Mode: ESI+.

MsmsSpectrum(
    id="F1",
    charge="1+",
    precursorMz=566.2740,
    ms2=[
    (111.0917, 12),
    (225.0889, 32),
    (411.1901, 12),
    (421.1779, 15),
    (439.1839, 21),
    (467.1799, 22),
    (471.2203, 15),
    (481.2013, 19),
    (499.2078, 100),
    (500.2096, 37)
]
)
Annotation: Small ions: 111.0917 C6H11N2+. tR 1973 s.

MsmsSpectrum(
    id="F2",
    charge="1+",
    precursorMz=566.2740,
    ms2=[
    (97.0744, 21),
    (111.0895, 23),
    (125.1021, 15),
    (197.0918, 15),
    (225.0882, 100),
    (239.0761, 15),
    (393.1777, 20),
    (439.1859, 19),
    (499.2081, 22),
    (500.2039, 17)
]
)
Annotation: Not annotated. tR 1974 s.

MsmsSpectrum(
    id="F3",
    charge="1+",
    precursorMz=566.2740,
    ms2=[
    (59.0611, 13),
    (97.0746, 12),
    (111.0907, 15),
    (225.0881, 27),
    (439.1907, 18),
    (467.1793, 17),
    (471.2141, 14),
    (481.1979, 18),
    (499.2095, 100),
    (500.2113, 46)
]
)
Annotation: Small ions: 111.0907 C6H11N2+, 59.0611 C2H7N2+. tR 1975 s.

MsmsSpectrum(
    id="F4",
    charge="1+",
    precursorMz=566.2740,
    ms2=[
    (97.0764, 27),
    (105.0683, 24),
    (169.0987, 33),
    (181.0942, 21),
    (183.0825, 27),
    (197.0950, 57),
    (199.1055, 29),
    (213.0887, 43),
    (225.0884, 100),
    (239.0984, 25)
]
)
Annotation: Small ions: 97.0764 C5H9N2+. tR 1976 s.

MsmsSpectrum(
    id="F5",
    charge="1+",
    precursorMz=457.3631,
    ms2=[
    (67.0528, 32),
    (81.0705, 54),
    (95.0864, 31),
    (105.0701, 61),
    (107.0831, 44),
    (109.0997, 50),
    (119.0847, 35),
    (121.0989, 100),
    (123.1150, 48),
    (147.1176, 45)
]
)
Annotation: Small ions: 119.0847 C9H11+, 105.0701 C8H9+, 81.0705 C6H9+. tR 1981 s.

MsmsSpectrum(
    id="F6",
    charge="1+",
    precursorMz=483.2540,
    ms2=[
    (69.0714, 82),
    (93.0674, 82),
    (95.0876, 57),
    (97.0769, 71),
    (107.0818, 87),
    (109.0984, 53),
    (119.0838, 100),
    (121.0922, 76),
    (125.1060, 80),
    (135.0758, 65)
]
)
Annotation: No confident match or formula. tR 2017 s.

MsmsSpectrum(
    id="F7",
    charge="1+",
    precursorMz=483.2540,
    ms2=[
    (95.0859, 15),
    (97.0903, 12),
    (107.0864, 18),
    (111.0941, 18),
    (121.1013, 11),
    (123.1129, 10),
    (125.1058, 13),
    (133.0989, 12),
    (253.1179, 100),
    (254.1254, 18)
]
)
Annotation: Small ions: 121.1013 C9H13+, 95.0859 C7H11+. tR 2018 s.

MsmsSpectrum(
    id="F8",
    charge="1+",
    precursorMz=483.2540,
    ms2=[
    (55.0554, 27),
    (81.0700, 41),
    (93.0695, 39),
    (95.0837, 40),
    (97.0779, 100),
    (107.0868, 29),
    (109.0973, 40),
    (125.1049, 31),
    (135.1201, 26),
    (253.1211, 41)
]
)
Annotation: Small ions: 93.0695 C7H9+, 81.0700 C6H9+. tR 2019 s.

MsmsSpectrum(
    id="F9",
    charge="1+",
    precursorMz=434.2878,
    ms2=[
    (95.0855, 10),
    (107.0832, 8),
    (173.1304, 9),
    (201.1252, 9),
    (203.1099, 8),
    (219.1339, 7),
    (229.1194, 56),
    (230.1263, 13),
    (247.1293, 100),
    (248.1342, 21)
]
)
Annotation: Small ions: 95.0855 C7H11+. tR 2029 s.

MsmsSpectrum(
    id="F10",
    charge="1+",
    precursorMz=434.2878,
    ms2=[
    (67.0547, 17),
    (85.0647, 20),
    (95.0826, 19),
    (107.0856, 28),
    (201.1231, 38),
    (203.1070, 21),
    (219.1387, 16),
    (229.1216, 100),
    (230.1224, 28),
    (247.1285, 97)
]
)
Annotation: Likely formula C25H36O5 ([M+NH4]+, ion C25H40NO5+). Class: Prenol lipids. A better scan would help confirm this. tR 2031 s.
Peak formulas, by exact mass: 229.1216 C15H17O2+ | 203.1070 C13H15O2+ | 107.0856 C8H11+ | 85.0647 C5H9O+ | 67.0547 C5H7+

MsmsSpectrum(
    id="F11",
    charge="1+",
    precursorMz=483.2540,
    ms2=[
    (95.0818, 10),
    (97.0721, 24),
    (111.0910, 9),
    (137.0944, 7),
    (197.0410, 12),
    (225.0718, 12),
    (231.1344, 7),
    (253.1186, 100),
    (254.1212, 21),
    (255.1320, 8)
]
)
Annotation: Small ions: 111.0910 C6H11N2+. tR 2031 s.

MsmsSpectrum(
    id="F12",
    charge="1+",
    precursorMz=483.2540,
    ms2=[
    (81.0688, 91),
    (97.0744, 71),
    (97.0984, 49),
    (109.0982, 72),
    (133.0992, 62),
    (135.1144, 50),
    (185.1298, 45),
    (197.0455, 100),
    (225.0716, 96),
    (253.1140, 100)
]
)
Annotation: Not annotated. tR 2031 s.

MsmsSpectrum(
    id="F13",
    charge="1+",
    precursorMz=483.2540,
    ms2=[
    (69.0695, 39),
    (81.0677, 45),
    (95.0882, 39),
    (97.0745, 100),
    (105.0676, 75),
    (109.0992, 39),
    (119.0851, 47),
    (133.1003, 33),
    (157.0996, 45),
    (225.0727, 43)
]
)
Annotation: Small ions: 133.1003 C10H13+, 119.0851 C9H11+, 69.0695 C5H9+. tR 2032 s.

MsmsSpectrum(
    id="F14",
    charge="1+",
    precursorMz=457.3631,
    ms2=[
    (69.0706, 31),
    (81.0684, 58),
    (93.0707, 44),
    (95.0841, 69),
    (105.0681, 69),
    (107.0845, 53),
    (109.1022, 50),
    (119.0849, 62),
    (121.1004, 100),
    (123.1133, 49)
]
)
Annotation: Small ions: 121.1004 C9H13+, 119.0849 C9H11+, 107.0845 C8H11+, 93.0707 C7H9+, 69.0706 C5H9+. tR 2042 s.

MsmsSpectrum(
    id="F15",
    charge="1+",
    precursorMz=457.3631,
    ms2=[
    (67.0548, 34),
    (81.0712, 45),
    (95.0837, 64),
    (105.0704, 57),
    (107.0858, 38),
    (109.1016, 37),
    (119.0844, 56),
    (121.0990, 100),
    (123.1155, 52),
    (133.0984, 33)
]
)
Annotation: Best ion formula, uncertain: C30H49O3+. Much of the strong signal is not assigned to this ion. tR 2044 s.

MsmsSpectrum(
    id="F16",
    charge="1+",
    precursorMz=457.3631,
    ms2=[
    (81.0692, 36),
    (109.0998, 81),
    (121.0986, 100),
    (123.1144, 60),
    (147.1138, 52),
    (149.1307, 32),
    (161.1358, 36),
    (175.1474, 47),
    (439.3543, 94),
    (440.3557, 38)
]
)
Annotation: Best ion formula, uncertain: C30H49O3+. Much of the strong signal is not assigned to this ion. tR 2045 s.

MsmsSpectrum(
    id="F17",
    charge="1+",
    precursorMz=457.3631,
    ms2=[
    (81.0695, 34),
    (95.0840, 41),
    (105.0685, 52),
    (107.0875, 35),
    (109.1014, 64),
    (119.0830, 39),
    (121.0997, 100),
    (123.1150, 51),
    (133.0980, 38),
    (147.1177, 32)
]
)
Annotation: Composition C30H49O3+; not identified further. tR 2046 s.

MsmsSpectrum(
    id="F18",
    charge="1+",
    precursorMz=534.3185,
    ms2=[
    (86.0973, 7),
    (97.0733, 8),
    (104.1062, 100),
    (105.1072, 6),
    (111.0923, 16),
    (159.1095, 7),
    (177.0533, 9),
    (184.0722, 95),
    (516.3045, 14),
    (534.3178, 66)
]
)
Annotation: Probably PC 18:2, C26H48NO8P, as [M+H]+. tR 2047 s.
Peak formulas, by exact mass: 534.3178 precursor | 516.3045 C26H47NO7P+ (H2O lost) | 184.0722 C5H15NO4P+ | 177.0533 C10H9O3+ | 104.1062 C5H14NO+

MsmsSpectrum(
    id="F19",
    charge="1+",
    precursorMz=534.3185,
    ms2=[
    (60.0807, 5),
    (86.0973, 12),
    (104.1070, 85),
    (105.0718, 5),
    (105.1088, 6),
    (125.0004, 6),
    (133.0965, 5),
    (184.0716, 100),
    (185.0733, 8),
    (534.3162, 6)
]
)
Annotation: Probably PC 18:2, C26H48NO8P, as [M+H]+. tR 2048 s.
Peak formulas, by exact mass: 534.3162 precursor | 184.0716 C5H15NO4P+ | 125.0004 C2H6O4P+ | 104.1070 C5H14NO+ | 60.0807 C3H10N+

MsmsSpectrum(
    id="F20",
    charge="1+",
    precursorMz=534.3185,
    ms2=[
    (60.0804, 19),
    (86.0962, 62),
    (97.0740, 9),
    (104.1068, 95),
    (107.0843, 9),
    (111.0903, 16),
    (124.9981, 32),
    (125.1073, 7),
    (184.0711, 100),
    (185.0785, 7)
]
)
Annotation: Probably PC 18:2, C26H48NO8P, as [M+H]+. tR 2048 s.
Peak formulas, by exact mass: 185.0785 C9H13O4+ | 184.0711 C5H15NO4P+ | 124.9981 C2H6O4P+ | 107.0843 C8H11+ | 104.1068 C5H14NO+ | 86.0962 C5H12N+ | 60.0804 C3H10N+

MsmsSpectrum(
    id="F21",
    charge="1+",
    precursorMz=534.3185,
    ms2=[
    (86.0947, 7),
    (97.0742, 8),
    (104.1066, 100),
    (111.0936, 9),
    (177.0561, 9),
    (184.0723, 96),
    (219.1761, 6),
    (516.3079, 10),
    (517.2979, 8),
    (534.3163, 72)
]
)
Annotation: Probably PC 18:2, C26H48NO8P, as [M+H]+. tR 2049 s.
Peak formulas, by exact mass: 534.3163 precursor | 516.3079 C26H47NO7P+ (H2O lost) | 184.0723 C5H15NO4P+ | 104.1066 C5H14NO+

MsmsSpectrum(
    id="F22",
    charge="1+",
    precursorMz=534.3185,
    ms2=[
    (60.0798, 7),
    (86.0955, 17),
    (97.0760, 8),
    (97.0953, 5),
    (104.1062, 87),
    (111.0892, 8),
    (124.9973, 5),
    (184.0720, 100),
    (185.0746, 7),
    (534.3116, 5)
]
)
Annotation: Probably PC 18:2, C26H48NO8P, as [M+H]+. tR 2049 s.
Peak formulas, by exact mass: 534.3116 precursor | 184.0720 C5H15NO4P+ | 104.1062 C5H14NO+ | 86.0955 C5H12N+ | 60.0798 C3H10N+

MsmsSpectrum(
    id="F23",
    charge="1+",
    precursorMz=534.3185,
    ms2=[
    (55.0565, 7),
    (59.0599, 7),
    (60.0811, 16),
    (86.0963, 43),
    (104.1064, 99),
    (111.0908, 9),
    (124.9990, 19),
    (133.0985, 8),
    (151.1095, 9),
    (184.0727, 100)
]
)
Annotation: Probably PC 18:2, C26H48NO8P, as [M+H]+. tR 2050 s.
Peak formulas, by exact mass: 184.0727 C5H15NO4P+ | 124.9990 C2H6O4P+ | 104.1064 C5H14NO+ | 86.0963 C5H12N+ | 60.0811 C3H10N+

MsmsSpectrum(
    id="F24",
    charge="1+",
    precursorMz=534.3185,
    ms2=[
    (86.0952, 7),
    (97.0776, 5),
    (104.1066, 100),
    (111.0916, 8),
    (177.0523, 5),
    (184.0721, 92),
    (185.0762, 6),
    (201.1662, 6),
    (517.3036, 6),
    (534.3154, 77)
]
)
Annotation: Probably PC 18:2, C26H48NO8P, as [M+H]+. tR 2051 s.
Peak formulas, by exact mass: 534.3154 precursor | 184.0721 C5H15NO4P+ | 104.1066 C5H14NO+ | 86.0952 C5H12N+

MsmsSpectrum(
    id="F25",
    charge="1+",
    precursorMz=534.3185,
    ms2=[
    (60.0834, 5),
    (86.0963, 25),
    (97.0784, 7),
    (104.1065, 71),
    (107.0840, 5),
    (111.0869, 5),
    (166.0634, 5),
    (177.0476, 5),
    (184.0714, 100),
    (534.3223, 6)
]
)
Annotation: Probably PC 18:2, C26H48NO8P, as [M+H]+. tR 2051 s.
Peak formulas, by exact mass: 534.3223 precursor | 184.0714 C5H15NO4P+ | 166.0634 C12H8N+ | 107.0840 C8H11+ | 104.1065 C5H14NO+ | 86.0963 C5H12N+

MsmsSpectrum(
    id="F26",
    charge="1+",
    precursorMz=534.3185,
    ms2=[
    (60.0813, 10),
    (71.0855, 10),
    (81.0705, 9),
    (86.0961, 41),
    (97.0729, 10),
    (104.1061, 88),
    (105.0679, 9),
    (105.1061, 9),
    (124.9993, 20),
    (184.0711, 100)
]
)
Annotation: Tentatively the lipid PC 18:2 (C26H48NO8P, [M+H]+). tR 2051 s.
Peak formulas, by exact mass: 184.0711 C5H15NO4P+ | 124.9993 C2H6O4P+ | 104.1061 C5H14NO+ | 86.0961 C5H12N+ | 81.0705 C6H9+ | 71.0855 C5H11+ | 60.0813 C3H10N+

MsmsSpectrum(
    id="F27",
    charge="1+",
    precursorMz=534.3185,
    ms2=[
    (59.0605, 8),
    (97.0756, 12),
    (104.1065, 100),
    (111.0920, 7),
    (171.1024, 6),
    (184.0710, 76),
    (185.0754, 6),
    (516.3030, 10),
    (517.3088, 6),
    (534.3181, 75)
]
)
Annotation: Probably PC 18:2, C26H48NO8P, as [M+H]+. tR 2052 s.
Peak formulas, by exact mass: 534.3181 precursor | 516.3030 C26H47NO7P+ (H2O lost) | 184.0710 C5H15NO4P+ | 104.1065 C5H14NO+

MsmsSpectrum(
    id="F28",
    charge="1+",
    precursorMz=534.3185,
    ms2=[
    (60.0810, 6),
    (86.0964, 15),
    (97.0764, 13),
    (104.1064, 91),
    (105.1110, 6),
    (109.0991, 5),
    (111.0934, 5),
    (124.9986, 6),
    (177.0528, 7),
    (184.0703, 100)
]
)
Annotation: Best ion formula, uncertain: C26H49NO8P+. A better scan would help confirm this. tR 2053 s.

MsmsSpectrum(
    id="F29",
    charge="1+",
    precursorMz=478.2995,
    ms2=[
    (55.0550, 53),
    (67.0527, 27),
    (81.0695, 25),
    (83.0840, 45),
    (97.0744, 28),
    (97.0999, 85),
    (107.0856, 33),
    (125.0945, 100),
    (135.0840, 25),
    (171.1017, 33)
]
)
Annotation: Best ion formula, uncertain: C23H44NO9+. tR 2060 s.
Peak formulas, by exact mass: 171.1017 C9H15O3+ | 125.0945 C8H13O+ | 107.0856 C8H11+ | 97.0999 C7H13+ | 83.0840 C6H11+ | 81.0695 C6H9+ | 67.0527 C5H7+ | 55.0550 C4H7+

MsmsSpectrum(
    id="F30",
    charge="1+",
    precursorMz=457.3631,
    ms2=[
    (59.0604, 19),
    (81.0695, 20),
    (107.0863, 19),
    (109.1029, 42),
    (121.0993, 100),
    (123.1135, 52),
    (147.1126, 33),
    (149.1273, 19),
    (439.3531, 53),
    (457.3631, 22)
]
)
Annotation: Composition C30H49O3+; not identified further. tR 2061 s.

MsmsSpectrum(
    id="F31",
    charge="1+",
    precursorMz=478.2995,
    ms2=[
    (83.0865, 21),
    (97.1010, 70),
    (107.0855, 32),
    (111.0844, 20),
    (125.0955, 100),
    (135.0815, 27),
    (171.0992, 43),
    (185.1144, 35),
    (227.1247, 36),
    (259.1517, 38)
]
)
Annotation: Likely formula C23H40O9 ([M+NH4]+, ion C23H44NO9+). A better scan would help confirm this. tR 2063 s.
Peak formulas, by exact mass: 259.1517 C13H23O5+ | 125.0955 C8H13O+ | 107.0855 C8H11+ | 97.1010 C7H13+

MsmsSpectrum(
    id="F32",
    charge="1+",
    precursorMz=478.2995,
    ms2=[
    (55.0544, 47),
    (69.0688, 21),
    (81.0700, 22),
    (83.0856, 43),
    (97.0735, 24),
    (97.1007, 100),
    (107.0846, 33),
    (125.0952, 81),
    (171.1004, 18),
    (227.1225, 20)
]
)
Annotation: Best ion formula, uncertain: C23H44NO9+. tR 2063 s.
Peak formulas, by exact mass: 171.1004 C9H15O3+ | 125.0952 C8H13O+ | 107.0846 C8H11+ | 97.1007 C7H13+ | 83.0856 C6H11+ | 81.0700 C6H9+ | 69.0688 C5H9+ | 55.0544 C4H7+

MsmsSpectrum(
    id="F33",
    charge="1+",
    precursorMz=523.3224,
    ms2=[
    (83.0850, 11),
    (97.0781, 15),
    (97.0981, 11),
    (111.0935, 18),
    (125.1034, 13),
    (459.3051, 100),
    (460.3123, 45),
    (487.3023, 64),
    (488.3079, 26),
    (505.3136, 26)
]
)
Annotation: Best ion formula, uncertain: C29H47O8+. tR 2063 s.
Peak formulas, by exact mass: 505.3136 C29H45O7+ (H2O lost) | 487.3023 C29H43O6+ (2 H2O lost) | 459.3051 C28H43O5+ (CH2O2 + H2O lost) | 83.0850 C6H11+

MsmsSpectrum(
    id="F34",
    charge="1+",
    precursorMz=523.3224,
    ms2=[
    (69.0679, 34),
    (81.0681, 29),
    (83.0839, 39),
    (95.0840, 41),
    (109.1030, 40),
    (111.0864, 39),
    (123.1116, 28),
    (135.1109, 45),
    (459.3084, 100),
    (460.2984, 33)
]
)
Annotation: Mass differences fit CH2O2 + H2O to 459.3084. Small ions: 135.1109 C5H15N2O2+, 83.0839 C6H11+. tR 2064 s.

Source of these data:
Organism or sample type: Sarcandra hainanensis
MS platform: 6520B Q-TOF LC/MS
Material: plant extract
Data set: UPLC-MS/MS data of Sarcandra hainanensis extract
